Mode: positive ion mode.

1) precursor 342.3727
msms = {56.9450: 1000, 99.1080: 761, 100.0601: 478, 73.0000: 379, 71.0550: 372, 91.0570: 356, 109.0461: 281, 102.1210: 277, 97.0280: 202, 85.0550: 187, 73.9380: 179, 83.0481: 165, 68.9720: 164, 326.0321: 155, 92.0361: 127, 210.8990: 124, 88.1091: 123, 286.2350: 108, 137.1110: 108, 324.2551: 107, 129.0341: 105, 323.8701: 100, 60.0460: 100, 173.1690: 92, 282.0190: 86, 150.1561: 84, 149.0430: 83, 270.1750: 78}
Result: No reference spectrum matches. No formula scored well. Eluted at 46.8 min.

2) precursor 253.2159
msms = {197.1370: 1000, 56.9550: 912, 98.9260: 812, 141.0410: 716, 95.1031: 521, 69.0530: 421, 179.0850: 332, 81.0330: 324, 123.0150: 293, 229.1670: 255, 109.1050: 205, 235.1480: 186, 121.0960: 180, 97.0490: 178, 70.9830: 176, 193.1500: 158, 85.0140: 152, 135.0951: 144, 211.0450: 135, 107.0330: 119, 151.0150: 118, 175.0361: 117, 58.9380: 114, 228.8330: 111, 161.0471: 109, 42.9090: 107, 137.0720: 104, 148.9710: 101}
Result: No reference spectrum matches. No formula scored well. Eluted at 46.8 min.

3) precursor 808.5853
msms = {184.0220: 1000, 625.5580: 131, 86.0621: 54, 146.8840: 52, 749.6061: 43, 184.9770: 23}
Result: Tentative composition C46H83NO8P+. Eluted at 46.8 min.

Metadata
Sample origin: Homo sapiens
MS platform: Orbitrap Eclipse
Preparation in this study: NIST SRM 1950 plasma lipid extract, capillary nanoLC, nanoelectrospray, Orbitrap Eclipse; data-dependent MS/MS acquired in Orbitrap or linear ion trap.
Method: MS/MS in quadrupole linear ion trap
Material: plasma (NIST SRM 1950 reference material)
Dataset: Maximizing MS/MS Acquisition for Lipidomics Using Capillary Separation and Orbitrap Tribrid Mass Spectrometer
